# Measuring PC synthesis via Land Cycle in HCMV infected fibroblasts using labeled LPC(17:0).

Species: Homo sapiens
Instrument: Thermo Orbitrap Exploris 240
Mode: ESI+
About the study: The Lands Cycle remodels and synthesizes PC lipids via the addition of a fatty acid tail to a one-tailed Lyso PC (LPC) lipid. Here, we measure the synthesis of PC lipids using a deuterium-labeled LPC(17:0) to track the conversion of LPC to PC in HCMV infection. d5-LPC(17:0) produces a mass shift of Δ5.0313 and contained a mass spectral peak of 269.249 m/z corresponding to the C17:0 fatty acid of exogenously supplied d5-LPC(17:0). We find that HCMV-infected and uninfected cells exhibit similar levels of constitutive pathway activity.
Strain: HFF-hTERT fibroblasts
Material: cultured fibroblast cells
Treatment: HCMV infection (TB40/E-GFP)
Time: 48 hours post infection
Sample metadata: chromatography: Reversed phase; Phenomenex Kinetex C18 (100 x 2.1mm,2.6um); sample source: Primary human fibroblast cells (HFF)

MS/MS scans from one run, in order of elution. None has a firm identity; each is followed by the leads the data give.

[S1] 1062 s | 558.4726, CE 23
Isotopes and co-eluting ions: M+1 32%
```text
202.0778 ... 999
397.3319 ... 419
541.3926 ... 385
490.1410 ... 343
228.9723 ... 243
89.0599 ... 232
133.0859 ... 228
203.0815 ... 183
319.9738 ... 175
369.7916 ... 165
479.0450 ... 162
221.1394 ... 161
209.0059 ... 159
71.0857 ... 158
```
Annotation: The ion is C32H64NO6+. A better scan would help confirm this.

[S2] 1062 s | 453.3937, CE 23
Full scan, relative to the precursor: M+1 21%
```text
453.3938 ... 999 [C28H53O4+ precursor]
202.0780 ... 70
155.1433 ... 55 [C10H19O+]
81.0700 ... 55 [C6H9+]
57.0700 ... 49 [C4H9+]
183.1745 ... 39 [C12H23O+]
95.0856 ... 30 [C7H11+]
71.0855 ... 28 [C5H11+]
127.1116 ... 27 [C8H15O+]
109.1013 ... 23 [C8H13+]
85.1011 ... 22 [C6H13+]
228.9665 ... 21
211.2055 ... 18 [C14H27O+]
99.0804 ... 16 [C6H11O+]
```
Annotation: The ion is C28H53O4+. Possibly formed in the source. (p = 0.94)

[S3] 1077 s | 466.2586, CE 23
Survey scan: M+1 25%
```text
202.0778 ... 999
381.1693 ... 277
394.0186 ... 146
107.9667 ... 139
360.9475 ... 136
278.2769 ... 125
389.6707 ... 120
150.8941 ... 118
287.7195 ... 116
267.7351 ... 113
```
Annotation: Tentative formulas, best first: C28H36NO5+, score 0.28.

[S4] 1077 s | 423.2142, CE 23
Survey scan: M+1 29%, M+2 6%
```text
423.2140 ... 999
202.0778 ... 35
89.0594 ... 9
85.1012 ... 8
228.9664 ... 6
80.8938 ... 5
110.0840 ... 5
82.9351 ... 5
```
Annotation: Unknown.

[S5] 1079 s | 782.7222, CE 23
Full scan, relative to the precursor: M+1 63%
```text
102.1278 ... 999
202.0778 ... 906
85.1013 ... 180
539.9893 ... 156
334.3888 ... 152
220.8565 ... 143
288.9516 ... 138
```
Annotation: The ion is C48H96NO6+.

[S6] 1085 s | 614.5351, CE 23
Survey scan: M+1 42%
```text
425.3631 ... 999 [C26H49O4+]
453.3932 ... 709 [C28H53O4+]
202.0895 ... 336
133.0858 ... 299
89.0599 ... 247
397.3308 ... 239 [C24H45O4+]
365.8815 ... 230
415.2534 ... 228
104.8522 ... 214
189.8727 ... 212
572.3508 ... 197
503.1265 ... 194
109.8919 ... 189
154.8100 ... 176
```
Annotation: Ion C36H72NO6+, likely [M+NH4]+ of C36H68O6; structure open. Class: Glycerolipids. (p = 0.85)

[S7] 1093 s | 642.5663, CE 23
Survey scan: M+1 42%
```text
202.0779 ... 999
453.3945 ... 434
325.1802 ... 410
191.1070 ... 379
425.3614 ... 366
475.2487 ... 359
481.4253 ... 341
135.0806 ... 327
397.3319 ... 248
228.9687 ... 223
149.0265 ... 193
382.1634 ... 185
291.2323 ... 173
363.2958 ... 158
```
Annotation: The ion is C38H76NO6+.

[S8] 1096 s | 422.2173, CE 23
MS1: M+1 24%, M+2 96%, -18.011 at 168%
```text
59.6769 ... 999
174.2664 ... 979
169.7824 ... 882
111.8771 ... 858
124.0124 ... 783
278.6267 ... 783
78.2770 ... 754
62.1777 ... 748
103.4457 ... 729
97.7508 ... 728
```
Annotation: Best ion formula, uncertain: C22H32NO7+. A better scan would help confirm this. Some main peaks are unassigned, so the spectrum may be mixed.

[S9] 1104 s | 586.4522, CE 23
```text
133.0856 ... 999 [C6H13O3+]
89.0598 ... 931 [C4H9O2+]
397.3318 ... 735
425.3628 ... 666 [C26H49O4+]
569.4257 ... 534 [C29H61O10+]
177.1124 ... 413 [C8H17O4+]
202.0894 ... 338
228.9631 ... 277
85.1012 ... 221 [C6H13+]
243.2315 ... 219 [C15H31O2+]
108.9520 ... 201
151.1446 ... 197
548.2313 ... 192
249.2372 ... 182
```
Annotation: Ion C29H64NO10+, likely [M+NH4]+ of C29H60O10; structure open. Class: Organooxygen compounds. A better scan would help confirm this. (p = 0.93) The spectrum may be mixed.
Candidates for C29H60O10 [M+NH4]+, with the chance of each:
- CCCCCCCCCCCOCCOCCOCCOCCOCCOCCOCCOCCOCCO (0.47)
- not listed (0.53)

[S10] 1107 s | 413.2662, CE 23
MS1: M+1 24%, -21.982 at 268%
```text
413.2661 ... 999 [C24H38NaO4+ precursor]
301.1409 ... 91 [C16H22NaO4+]
228.9681 ... 7
189.0155 ... 7 [C8H6NaO4+]
234.7795 ... 5
```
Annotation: [M+Na]+ of C24H38O4; a weak lead is Diisooctyl phthalate, CC(C)CCCCCOC(=O)c1ccccc1C(=O)OCCCCCC(C)C or something close to it. Class: Benzene and substituted derivatives. (p = 0.64).
Candidates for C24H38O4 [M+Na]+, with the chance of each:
- Dioctyl Phthalate, CCCCCCCCOC(=O)c1ccccc1C(=O)OCCCCCCCC (0.30)
- Diisooctyl phthalate, CC(C)CCCCCOC(=O)c1ccccc1C(=O)OCCCCCC(C)C (0.16)
- CCCCCCC(C)OC(=O)c1ccccc1C(=O)OC(C)CCCCCC (0.03)
- not listed (0.51)

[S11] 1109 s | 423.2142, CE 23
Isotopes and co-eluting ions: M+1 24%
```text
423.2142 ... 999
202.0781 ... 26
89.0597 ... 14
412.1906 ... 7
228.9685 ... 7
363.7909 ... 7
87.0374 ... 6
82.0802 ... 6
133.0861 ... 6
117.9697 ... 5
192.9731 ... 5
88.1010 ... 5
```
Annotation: Tentative formulas, best first: C19H36O8P+, score 0.29.

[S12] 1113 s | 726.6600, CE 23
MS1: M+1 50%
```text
102.1278 ... 999
509.4547 ... 685 [C32H61O4+]
228.9634 ... 635
537.4861 ... 554 [C34H65O4+]
594.2186 ... 411
275.2131 ... 395
698.7226 ... 364
```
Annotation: The ion is C44H88NO6+. Class: Glycerolipids. A better scan would help confirm this. (p = 0.94)

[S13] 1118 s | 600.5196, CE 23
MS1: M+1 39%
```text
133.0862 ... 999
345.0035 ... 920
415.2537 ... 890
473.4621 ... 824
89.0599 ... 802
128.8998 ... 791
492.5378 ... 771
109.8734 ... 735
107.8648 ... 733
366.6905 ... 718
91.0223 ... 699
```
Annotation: Best ion formula, uncertain: C35H70NO6+. This spectrum alone may not be enough to confirm it.

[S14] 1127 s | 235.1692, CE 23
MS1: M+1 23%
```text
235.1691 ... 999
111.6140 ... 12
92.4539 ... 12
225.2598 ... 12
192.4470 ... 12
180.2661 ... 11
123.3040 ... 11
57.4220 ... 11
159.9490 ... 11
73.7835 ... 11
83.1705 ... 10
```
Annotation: Best ion formula, uncertain: C15H23O2+. A better scan would help confirm this.

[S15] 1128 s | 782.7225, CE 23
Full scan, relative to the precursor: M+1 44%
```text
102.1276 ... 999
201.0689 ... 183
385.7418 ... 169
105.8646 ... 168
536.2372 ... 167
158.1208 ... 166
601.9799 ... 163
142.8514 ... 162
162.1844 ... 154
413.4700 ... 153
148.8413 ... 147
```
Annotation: The ion is C48H96NO6+.

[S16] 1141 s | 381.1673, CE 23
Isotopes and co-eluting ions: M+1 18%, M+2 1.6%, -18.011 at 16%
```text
381.1673 ... 999 [C21H26NaO5+ precursor]
202.0777 ... 28 [C16H10+•]
228.9625 ... 7
```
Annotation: Best ion formula, uncertain: C21H26NaO5+. Another ion of the same compound would help confirm this. (p = 0.74)

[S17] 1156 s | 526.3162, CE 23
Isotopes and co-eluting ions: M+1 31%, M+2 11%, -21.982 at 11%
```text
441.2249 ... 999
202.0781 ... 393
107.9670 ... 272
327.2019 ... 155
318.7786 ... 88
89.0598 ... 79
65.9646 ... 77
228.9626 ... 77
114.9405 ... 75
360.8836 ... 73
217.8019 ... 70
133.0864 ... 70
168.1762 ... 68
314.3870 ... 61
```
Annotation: Not annotated.

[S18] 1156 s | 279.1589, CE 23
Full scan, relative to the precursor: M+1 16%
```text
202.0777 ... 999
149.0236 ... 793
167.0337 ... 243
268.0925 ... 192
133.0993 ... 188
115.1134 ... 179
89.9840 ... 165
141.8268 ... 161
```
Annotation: Best ion formula, uncertain: C16H23O4+.

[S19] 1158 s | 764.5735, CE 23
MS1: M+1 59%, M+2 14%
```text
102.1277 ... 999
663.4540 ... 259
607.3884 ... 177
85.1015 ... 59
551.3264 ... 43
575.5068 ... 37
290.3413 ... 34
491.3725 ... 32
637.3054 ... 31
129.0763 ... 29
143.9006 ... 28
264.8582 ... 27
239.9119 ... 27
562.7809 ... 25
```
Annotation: Not annotated.

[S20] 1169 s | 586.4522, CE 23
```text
89.0598 ... 999 [C4H9O2+]
397.3300 ... 916
133.0861 ... 766 [C6H13O3+]
425.3620 ... 748 [C26H49O4+]
569.4269 ... 687 [C29H61O10+]
177.1123 ... 532 [C8H17O4+]
287.2583 ... 291 [C17H35O3+]
64.9774 ... 283
586.4551 ... 271 [C29H64NO10+ precursor]
523.1880 ... 248
72.0441 ... 208
514.2579 ... 201
369.3002 ... 197
135.1568 ... 196
```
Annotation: Best ion formula, uncertain: C29H64NO10+. (p = 0.81) The spectrum may be mixed.

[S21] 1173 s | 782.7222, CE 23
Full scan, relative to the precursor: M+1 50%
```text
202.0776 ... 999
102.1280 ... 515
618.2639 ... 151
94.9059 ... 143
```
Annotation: Best ion formula, uncertain: C48H96NO6+.

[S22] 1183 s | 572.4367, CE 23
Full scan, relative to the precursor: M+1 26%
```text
133.0862 ... 999 [C6H13O3+]
89.0597 ... 756 [C4H9O2+]
555.4080 ... 751
177.1120 ... 442 [C8H17O4+]
229.2159 ... 375 [C14H29O2+]
572.4377 ... 360 [C28H62NO10+ precursor]
85.1012 ... 263 [C6H13+]
71.0857 ... 224 [C5H11+]
141.1639 ... 193 [C10H21+]
197.2227 ... 162
131.8903 ... 158
398.6820 ... 152
```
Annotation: [M+NH4]+ of C28H58O10; a weak lead is CCCCCCCCCCOCCOCCOCCOCCOCCOCCOCCOCCOCCO or something close to it. Class: Organooxygen compounds. (p = 0.53).
Candidates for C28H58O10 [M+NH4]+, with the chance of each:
- CCCCCCCCCCOCCOCCOCCOCCOCCOCCOCCOCCOCCO (0.53)
- CC(C)CCCCCCCOCCOCCOCCOCCOCCOCCOCCOCCOCCO (0.04)
- not listed (0.43)

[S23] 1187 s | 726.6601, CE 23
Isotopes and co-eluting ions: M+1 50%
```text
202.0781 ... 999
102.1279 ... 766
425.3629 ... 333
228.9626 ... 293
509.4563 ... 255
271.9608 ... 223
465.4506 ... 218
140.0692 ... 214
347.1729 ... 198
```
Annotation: The ion is C44H88NO6+.

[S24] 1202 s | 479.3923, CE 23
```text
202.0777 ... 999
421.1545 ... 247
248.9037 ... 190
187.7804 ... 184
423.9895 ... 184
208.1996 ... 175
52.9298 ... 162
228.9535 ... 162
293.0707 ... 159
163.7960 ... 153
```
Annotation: Best ion formula, uncertain: C29H52NO4+. The selected precursor is its M+1 isotope peak. The spectrum may be mixed.

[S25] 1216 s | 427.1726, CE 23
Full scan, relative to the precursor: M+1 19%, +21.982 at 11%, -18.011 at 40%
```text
427.1725 ... 999 [C22H28NaO7+ precursor]
81.0699 ... 25 [C6H9+]
155.1430 ... 21 [C10H19O+]
127.1120 ... 17 [C8H15O+]
410.7249 ... 15
154.8087 ... 13
210.8239 ... 12
57.0697 ... 11 [C4H9+]
103.8656 ... 11
149.1195 ... 10
```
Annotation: Best ion formula, uncertain: C22H28NaO7+. Another ion of the same compound would help confirm this. (p = 0.71)

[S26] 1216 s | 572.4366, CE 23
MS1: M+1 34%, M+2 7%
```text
133.0858 ... 999 [C6H13O3+]
89.0597 ... 814 [C4H9O2+]
555.4105 ... 735 [C28H59O10+]
177.1121 ... 462 [C8H17O4+]
572.4406 ... 375 [C28H62NO10+ precursor]
71.0855 ... 293 [C5H11+]
229.2162 ... 276 [C14H29O2+]
273.2428 ... 253 [C16H33O3+]
90.9878 ... 194
145.8793 ... 186
558.1882 ... 173
90.0156 ... 170
90.8696 ... 165
483.9382 ... 165
```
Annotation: [M+NH4]+ of C28H58O10; a weak lead is CCCCCCCCCCOCCOCCOCCOCCOCCOCCOCCOCCOCCO or something close to it. Class: Organooxygen compounds. (p = 0.52).
Candidates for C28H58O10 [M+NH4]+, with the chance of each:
- CCCCCCCCCCOCCOCCOCCOCCOCCOCCOCCOCCOCCO (0.52)
- CC(C)CCCCCCCOCCOCCOCCOCCOCCOCCOCCOCCOCCO (0.04)
- not listed (0.44)

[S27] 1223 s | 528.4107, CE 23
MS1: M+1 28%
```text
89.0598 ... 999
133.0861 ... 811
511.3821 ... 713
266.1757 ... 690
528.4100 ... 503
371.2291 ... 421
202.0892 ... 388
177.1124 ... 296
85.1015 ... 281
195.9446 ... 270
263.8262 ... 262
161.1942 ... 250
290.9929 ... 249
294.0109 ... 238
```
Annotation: Best ion formula, uncertain: C26H58NO9+.

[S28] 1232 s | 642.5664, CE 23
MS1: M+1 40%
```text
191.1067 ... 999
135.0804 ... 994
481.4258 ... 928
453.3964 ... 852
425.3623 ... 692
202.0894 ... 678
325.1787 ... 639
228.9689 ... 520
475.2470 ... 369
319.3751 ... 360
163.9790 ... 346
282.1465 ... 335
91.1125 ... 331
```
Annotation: Best ion formula, uncertain: C38H76NO6+.

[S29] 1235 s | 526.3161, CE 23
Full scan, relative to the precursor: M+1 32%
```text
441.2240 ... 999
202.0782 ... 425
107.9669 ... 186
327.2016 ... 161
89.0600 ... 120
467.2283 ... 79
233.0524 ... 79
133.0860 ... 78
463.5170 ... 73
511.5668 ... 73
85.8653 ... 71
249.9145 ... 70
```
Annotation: No annotation.
